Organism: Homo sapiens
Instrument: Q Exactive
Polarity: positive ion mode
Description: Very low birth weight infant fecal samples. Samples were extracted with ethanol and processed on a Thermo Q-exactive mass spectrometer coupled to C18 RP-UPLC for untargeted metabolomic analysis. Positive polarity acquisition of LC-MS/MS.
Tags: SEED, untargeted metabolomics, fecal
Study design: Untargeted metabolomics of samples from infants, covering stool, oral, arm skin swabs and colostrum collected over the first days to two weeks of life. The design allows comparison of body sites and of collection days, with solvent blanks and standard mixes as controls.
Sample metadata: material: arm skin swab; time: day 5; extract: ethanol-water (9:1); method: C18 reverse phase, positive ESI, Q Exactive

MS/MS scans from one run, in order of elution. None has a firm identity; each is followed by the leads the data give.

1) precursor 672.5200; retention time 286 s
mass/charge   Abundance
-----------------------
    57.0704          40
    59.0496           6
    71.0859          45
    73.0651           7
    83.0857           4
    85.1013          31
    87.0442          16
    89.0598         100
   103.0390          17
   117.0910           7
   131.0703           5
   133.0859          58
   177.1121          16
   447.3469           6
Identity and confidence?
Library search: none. No confident formula. Small ions: 103.0390 C4H7O3+, 89.0598 C4H9O2+, 87.0442 C4H7O2+, 85.1013 C6H13+, 73.0651 C4H9O+, 71.0859 C5H11+, 59.0496 C3H7O+, 57.0704 C4H9+.

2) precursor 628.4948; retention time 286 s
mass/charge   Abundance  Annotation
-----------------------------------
    57.0704          41     C4H9+
    69.0703           5     C5H9+
    71.0859          45    C5H11+
    73.0651           6    C4H9O+
    83.0857           5    C6H11+
    85.1014          32    C6H13+
    87.0442          13   C4H7O2+
    89.0598         100   C4H9O2+
   103.0391          18   C4H7O3+
   117.0910           7  C6H13O2+
   133.0860          66  C6H13O3+
   177.1124          19  C8H17O4+
   261.1096           6
   447.3463           5
Which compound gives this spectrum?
Best ion formula, uncertain: C32H70NO10+. This scan alone may not settle the call. Estimated probability 0.73.
Structure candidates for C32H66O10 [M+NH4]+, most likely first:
CCCCCCCCCCCCCCOCCOCCOCCOCCOCCOCCOCCOCCOCCO 0.30
none of these 0.70

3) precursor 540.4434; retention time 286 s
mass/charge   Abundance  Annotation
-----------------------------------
    57.0704          48     C4H9+
    59.0496           7    C3H7O+
    71.0859          55    C5H11+
    83.0857           5    C6H11+
    85.1013          39    C6H13+
    87.0442          12   C4H7O2+
    89.0598         100
   103.0390          36   C4H7O3+
   103.0754           8  C5H11O2+
   133.0859          68
   177.1122          17
   327.2012          10 C14H31O8+
   447.3459           5
   523.4227           7 C28H59O8+ (loss of NH3)
Identity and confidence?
Best ion formula, uncertain: C28H62NO8+. This scan alone may not settle the call. Estimated probability 0.63.
Structure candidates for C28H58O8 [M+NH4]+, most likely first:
CCCCCCCCCCCCCCOCCOCCOCCOCCOCCOCCOCCO 0.24
none of these 0.76

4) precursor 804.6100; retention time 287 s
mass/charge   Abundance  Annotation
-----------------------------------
    57.0704          31     C4H9+
    69.0703           4
    71.0859          36    C5H11+
    73.0651           8    C4H9O+
    83.0859           3
    85.1014          26    C6H13+
    87.0441          14   C4H7O2+
    89.0598         100   C4H9O2+
    97.1013           3
   117.0911          10  C6H13O2+
   131.0705           4  C6H11O3+
   133.0860          53  C6H13O3+
   177.1121          16  C8H17O4+
   447.3478           6
What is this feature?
[M+NH4]+ of C40H82O14; a weak lead is CCCCCCCCCCCCCCOCCOCCOCCOCCOCCOCCOCCOCCOCCOCCOCCOCCOCCO or something close to it. Estimated probability 0.52.
Structure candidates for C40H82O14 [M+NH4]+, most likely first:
CCCCCCCCCCCCCCOCCOCCOCCOCCOCCOCCOCCOCCOCCOCCOCCOCCOCCO 0.52
none of these 0.48

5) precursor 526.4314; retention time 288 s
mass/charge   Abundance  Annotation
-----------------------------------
    57.0704          27     C4H9+
    71.0859          29    C5H11+
    73.0651           5    C4H9O+
    85.1013          20    C6H13+
    87.0442           3
    89.0598         100
    90.0631           4
   117.0912           4  C6H13O2+
   133.0860          59
   134.0893           3
   177.1122          17
   271.2630           3
   327.2013          11 C14H31O8+ (loss of C13H29N)
   509.4051           6 C27H57O8+ (loss of NH3)
Best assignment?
[M+NH4]+ of C27H56O8; a weak lead is CCCCCCCCCCCCCOCCOCCOCCOCCOCCOCCOCCO or something close to it. Estimated probability 0.69.
Structure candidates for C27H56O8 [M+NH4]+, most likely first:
CCCCCCCCCCCCCOCCOCCOCCOCCOCCOCCOCCO 0.69
CC(C)CCCCCCCCCCOCCOCCOCCOCCOCCOCCOCCO 0.04
none of these 0.27

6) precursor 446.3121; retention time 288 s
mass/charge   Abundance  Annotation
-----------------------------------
   101.0234           4
   125.0598           9   C7H9O2+
   151.0756           3
   179.0704          61 C10H11O3+
   180.0737           6
   197.0809           8 C10H13O4+
   207.0654         100 C11H11O4+
   208.0688          11
   225.0760          29 C11H13O5+
   226.0796           3
   235.1333           4
   281.1381          42
   282.1415           6
   355.2120           8
Identity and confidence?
Ion C23H44NO7+, likely [M+NH4]+ of C23H40O7; structure open. Estimated probability 0.82.

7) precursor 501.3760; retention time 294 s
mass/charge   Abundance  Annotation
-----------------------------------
    57.0704           6     C4H9+
    59.0495           5    C3H7O+
    71.0858           7    C5H11+
    74.0967          10
    81.0701           4     C6H9+
    85.1012           4    C6H13+
    87.0442          20   C4H7O2+
    89.0598          10
    95.0854           5    C7H11+
   109.0653           4    C7H9O+
   109.1011           3    C8H13+
   133.0859           7
   485.3272           9
   501.3773         100 C26H54NaO7+ (precursor)
Which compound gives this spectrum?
[M+Na]+ of C26H54O7; a weak lead is 3,6,9,12,15,18-Hexaoxadotriacontan-1-ol, CCCCCCCCCCCCCCOCCOCCOCCOCCOCCOCCO or something close to it. Class: Organooxygen compounds. This ion alone may not settle the call. Estimated probability 0.57.

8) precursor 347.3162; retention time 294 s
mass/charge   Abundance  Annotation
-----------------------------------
    57.0704          97     C4H9+
    71.0859         100    C5H11+
    83.0858           3
    85.1013          56    C6H13+
    87.0443          26   C4H7O2+
    89.0598          98
    90.9766          10
    99.1169           4
   107.0704           7  C4H11O3+
   131.0703          19  C6H11O3+
   133.0862          23
   149.0601           4
   151.0965          59 C6H15O4+ (loss of C14H28)
   152.1000           3
Annotation?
[M+H]+ of C20H42O4; a weak lead is 2-[2-(2-tetradecoxyethoxy)ethoxy]ethanol, CCCCCCCCCCCCCCOCCOCCOCCO or something close to it. Class: Organooxygen compounds. Estimated probability 0.70.
Structure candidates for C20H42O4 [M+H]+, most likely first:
2-[2-(2-tetradecoxyethoxy)ethoxy]ethanol, CCCCCCCCCCCCCCOCCOCCOCCO 0.70
none of these 0.30
